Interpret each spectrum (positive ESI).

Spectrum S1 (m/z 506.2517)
    (105.071, 23) C8H9+
    (119.049, 4)
    (249.111, 21)
    (293.103, 4)
    (365.266, 4)
    (369.166, 14)
    (489.226, 100) C30H33O6+
    (506.253, 20) C30H36NO6+ precursor
Tentative composition C30H36NO6+. Confidence 0.57. RT 1.5 min.

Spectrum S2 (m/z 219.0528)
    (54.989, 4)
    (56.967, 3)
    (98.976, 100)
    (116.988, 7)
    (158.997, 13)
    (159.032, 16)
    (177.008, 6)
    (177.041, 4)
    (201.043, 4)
Reads as metal adduct ion. Confidence 0.60. RT 1.5 min.

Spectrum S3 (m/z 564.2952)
    (119.088, 29)
    (133.066, 8)
    (279.126, 8)
    (413.199, 11) C27H27NO3+•
    (547.267, 100) C33H39O7+
    (564.295, 32) C33H42NO7+ precursor
Tentative composition C33H42NO7+. Confidence 0.57. RT 1.6 min.

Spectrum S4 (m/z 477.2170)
    (60.083, 10)
    (119.083, 15)
    (175.026, 2)
    (215.040, 13)
    (241.061, 7) C11H14O4P+
    (283.228, 8) C17H31O3+
    (311.947, 5)
    (333.125, 37) C11H27O7P2+
    (334.928, 8)
    (411.172, 9) C17H33O7P2+
    (416.915, 9)
    (416.976, 15)
    (417.173, 6)
    (477.215, 100) C22H39O7P2+ precursor
Tentative composition C22H39O7P2+. A better scan would help confirm this. Confidence 0.69. RT 1.7 min.

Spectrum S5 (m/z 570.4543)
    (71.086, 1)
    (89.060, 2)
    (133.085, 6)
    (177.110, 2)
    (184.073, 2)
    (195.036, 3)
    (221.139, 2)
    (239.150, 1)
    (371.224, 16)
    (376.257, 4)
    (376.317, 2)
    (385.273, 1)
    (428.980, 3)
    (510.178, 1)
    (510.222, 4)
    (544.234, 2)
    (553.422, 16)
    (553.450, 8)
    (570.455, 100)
Tentative composition C29H64NO9+. A better scan would help confirm this. RT 1.7 min.

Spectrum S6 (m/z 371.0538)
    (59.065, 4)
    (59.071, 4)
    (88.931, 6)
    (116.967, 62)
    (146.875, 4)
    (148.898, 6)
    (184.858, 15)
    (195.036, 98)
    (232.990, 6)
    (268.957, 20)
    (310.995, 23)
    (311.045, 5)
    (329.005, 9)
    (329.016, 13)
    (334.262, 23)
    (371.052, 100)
Reads as metal adduct ion. A better scan would help confirm this. Confidence 0.76. RT 1.7 min.

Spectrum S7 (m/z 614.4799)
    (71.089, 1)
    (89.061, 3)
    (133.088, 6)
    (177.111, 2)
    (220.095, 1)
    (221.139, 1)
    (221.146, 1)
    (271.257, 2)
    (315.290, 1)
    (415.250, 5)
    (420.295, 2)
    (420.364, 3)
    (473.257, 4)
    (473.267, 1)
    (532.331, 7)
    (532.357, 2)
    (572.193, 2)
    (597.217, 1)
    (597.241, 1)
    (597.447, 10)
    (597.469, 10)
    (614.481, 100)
Tentative composition C31H68NO10+. A better scan would help confirm this. RT 1.8 min.

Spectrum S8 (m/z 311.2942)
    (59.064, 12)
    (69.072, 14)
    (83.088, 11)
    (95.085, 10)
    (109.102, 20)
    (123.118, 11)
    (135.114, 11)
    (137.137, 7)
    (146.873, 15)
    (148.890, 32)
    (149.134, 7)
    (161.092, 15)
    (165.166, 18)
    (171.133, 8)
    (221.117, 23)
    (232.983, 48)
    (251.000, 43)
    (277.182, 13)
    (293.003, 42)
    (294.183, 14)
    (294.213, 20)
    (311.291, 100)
By mass alone: 123.118 C9H15+, 109.102 C8H13+, 95.085 C7H11+. RT 1.8 min.

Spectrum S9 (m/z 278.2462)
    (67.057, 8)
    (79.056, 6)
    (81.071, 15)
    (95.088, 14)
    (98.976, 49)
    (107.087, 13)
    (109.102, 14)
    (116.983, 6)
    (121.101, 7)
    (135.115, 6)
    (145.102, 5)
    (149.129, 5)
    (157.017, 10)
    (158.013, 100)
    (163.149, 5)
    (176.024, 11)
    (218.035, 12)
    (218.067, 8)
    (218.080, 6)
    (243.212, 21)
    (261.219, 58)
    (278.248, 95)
By mass alone: 121.101 C9H13+. RT 1.9 min.

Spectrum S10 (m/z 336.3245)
    (55.059, 6)
    (67.057, 8)
    (69.075, 5)
    (81.070, 7) C6H9+
    (89.061, 9)
    (95.085, 12)
    (100.080, 5)
    (119.088, 4)
    (123.119, 4)
    (128.109, 4)
    (133.103, 7)
    (135.120, 9)
    (147.117, 6) C11H15+
    (149.132, 4)
    (151.096, 14)
    (175.142, 10)
    (179.177, 5)
    (189.158, 6)
    (252.222, 6)
    (301.287, 32)
    (319.298, 100) C22H39O+
    (336.328, 100) C22H42NO+ precursor
Tentative composition C22H42NO+. Confidence 0.52. RT 2.0 min.

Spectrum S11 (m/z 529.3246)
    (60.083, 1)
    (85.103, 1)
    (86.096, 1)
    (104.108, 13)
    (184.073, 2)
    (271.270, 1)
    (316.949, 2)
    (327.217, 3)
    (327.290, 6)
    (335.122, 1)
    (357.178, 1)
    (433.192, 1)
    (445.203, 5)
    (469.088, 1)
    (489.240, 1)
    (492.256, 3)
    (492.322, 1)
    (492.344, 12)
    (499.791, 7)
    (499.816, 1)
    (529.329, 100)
Tentative composition C26H51NaO7P+. This ion alone may not settle the call. RT 2.0 min.

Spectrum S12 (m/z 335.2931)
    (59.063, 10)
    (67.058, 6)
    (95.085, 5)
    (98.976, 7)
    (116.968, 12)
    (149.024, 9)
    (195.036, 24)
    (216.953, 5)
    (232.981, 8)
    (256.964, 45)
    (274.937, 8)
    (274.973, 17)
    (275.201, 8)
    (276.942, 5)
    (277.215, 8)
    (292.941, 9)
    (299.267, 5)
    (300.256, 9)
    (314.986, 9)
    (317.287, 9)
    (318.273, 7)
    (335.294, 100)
Tentative composition C22H39O2+. A better scan would help confirm this. RT 2.2 min.

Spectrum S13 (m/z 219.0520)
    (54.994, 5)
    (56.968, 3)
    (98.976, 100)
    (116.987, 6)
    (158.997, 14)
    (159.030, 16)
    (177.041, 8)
Reads as metal adduct ion. Confidence 0.60. RT 2.2 min.

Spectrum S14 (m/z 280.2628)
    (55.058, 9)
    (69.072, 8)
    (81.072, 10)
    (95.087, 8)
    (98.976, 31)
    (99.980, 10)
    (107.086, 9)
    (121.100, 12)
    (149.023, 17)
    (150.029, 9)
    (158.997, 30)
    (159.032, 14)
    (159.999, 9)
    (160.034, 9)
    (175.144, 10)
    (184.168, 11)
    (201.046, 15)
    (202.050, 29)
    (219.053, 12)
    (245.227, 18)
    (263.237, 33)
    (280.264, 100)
A weak lead: FA 18:2 amide, C18H33NO, [M+H]+. RT 2.2 min.

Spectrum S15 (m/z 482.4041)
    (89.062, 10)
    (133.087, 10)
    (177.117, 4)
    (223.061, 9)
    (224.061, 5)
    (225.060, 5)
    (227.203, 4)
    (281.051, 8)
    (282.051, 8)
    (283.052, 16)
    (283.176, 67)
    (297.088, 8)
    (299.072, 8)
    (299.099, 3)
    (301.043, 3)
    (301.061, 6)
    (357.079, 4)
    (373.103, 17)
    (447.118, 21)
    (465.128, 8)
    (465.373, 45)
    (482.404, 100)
The ion is C25H56NO7+. A better scan would help confirm this. RT 2.2 min.

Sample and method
Species: Mus musculus
Method: positive ion mode
Health: diabetic
Genotype: db/db diabetic
Material: Retina
Title: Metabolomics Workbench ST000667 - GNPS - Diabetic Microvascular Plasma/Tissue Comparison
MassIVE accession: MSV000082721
